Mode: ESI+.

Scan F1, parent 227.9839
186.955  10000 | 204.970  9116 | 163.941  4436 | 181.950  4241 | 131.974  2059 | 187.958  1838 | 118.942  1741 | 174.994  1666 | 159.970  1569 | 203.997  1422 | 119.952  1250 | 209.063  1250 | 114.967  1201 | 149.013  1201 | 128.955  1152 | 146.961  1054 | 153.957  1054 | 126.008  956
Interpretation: Likely inorganic or metal-containing ion. This scan alone may not settle the call. RT = 836 s

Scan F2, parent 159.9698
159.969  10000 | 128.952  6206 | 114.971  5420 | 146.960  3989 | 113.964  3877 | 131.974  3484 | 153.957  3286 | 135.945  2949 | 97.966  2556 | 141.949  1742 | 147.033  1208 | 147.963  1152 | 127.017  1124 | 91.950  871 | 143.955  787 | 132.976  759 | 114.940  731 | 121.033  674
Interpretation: Likely inorganic or metal-containing ion. RT = 853 s

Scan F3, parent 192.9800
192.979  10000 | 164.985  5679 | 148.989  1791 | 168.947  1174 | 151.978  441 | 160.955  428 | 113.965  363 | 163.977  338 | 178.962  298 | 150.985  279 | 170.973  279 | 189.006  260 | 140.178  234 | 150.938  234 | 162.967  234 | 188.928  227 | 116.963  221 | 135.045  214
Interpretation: Likely inorganic or metal-containing ion. RT = 835 s

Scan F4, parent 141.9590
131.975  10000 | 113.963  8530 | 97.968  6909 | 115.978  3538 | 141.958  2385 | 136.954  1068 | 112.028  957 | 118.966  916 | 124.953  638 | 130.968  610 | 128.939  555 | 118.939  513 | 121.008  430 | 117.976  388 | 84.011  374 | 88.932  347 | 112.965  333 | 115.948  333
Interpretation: Likely inorganic or metal-containing ion. RT = 834 s

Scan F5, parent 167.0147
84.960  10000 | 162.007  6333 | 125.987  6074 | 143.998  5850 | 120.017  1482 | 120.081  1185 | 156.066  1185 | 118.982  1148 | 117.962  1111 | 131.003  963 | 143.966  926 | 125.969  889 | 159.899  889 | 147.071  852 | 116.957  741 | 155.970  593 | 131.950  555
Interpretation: Reads as manganese adduct ion (MnC6H10NO+). RT = 832 s

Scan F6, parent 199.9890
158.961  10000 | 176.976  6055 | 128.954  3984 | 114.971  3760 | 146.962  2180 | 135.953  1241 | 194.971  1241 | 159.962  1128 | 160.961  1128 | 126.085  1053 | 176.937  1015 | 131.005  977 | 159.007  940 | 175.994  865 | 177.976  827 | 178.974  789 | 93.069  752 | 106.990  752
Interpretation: Likely inorganic or metal-containing ion. This scan alone may not settle the call. RT = 853 s

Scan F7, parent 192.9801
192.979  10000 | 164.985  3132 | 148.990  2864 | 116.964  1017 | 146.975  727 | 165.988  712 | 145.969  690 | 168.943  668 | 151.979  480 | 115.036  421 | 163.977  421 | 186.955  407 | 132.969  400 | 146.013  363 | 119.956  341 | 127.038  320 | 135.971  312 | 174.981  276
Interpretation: Best ion formula, uncertain: C5H5O6S+. RT = 833 s

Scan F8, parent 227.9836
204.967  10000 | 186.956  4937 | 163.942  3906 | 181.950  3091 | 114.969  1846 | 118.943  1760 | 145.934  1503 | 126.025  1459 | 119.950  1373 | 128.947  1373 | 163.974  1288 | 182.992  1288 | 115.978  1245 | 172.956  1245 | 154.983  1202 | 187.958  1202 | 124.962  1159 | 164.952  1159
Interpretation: Likely inorganic or metal-containing ion. This scan alone may not settle the call. RT = 854 s

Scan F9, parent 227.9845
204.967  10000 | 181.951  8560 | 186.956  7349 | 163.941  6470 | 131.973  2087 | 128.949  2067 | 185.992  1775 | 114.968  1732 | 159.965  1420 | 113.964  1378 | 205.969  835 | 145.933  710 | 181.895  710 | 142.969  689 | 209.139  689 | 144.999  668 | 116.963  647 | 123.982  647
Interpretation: Likely inorganic or metal-containing ion. RT = 833 s

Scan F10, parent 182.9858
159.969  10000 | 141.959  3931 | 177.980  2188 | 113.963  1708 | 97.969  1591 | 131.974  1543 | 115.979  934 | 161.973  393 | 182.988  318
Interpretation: Likely inorganic or metal-containing ion. RT = 831 s

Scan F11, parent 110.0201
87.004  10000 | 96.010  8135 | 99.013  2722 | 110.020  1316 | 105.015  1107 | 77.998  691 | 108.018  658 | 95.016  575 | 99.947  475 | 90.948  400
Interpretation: Reads as magnesium adduct ion (MgC2H7O2Na+). This scan alone may not settle the call. RT = 845 s

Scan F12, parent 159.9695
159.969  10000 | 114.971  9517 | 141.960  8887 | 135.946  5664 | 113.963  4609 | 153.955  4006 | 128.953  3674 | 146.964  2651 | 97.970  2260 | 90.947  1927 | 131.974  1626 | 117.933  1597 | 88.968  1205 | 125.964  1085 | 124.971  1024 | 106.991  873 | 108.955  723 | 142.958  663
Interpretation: Likely inorganic or metal-containing ion. RT = 850 s

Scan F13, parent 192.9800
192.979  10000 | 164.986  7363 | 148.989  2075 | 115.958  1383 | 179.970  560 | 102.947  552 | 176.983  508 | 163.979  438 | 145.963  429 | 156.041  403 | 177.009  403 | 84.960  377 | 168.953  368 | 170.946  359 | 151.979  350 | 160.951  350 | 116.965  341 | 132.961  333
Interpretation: Likely inorganic or metal-containing ion. RT = 834 s

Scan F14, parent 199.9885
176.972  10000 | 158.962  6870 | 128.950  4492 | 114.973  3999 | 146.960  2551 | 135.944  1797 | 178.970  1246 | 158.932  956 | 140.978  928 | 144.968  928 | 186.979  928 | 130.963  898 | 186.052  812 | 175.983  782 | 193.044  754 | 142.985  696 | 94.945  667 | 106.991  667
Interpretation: Likely inorganic or metal-containing ion. RT = 854 s

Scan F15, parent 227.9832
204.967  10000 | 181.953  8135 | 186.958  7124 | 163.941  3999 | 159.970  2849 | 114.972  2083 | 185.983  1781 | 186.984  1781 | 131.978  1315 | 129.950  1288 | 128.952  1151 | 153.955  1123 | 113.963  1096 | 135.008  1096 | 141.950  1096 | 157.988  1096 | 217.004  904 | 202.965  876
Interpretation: Likely inorganic or metal-containing ion. This scan alone may not settle the call. RT = 829 s

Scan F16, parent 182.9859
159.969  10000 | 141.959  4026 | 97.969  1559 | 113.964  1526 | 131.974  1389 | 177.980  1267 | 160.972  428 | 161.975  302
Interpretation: Likely inorganic or metal-containing ion. RT = 829 s

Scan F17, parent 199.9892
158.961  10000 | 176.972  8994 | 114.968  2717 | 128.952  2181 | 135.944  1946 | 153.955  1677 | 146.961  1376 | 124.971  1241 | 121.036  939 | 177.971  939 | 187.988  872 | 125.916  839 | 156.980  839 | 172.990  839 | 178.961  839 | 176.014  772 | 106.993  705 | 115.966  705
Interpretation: Likely inorganic or metal-containing ion. RT = 852 s

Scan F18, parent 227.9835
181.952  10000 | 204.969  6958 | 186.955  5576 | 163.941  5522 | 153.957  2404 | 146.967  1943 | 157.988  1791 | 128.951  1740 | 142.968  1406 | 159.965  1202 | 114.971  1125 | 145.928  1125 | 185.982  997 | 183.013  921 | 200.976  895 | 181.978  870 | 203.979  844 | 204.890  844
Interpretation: Likely inorganic or metal-containing ion. RT = 837 s

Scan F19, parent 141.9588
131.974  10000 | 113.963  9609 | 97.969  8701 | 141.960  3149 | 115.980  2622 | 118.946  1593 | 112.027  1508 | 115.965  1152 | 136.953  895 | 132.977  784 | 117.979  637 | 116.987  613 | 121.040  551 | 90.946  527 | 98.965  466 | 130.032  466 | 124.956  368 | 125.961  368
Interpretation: Likely inorganic or metal-containing ion. RT = 835 s

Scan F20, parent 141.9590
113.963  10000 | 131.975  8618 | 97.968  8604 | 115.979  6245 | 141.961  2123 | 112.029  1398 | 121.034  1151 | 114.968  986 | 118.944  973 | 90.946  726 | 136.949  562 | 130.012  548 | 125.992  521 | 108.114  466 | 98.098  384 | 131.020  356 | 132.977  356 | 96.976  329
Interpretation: Likely inorganic or metal-containing ion. RT = 833 s

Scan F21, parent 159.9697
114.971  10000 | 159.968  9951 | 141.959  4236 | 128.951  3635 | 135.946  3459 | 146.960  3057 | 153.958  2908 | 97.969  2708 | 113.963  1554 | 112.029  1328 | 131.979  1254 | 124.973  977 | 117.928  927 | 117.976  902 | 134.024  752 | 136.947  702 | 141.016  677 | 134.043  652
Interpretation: Likely inorganic or metal-containing ion. RT = 851 s

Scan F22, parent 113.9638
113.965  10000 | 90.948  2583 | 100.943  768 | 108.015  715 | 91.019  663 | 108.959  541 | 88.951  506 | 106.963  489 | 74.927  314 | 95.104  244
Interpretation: Likely inorganic or metal-containing ion. RT = 853 s

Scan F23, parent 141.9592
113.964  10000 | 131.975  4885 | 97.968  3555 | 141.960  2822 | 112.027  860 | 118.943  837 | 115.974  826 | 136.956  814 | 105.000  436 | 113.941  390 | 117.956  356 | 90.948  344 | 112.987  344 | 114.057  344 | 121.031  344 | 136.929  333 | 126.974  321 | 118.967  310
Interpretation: Likely inorganic or metal-containing ion. RT = 832 s

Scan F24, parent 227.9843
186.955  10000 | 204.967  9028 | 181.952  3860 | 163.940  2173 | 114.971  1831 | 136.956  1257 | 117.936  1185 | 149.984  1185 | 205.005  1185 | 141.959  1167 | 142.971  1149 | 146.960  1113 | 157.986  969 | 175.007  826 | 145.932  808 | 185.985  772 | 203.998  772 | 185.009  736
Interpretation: Likely inorganic or metal-containing ion. This scan alone may not settle the call. RT = 832 s

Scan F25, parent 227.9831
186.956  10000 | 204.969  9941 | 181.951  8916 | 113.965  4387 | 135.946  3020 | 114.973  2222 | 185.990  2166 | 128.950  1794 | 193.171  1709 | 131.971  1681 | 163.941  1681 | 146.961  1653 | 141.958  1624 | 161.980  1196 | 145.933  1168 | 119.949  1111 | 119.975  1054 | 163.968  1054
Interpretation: Likely inorganic or metal-containing ion. This scan alone may not settle the call. RT = 838 s

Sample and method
Species: Mus musculus
Acquired on: Bruker impact HD (Q-TOF)
Preparation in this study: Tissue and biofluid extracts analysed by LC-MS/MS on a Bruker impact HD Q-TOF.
Material: fetal liver
Time: embryonic day 17.5
Treatment: saline (vehicle control)
Study: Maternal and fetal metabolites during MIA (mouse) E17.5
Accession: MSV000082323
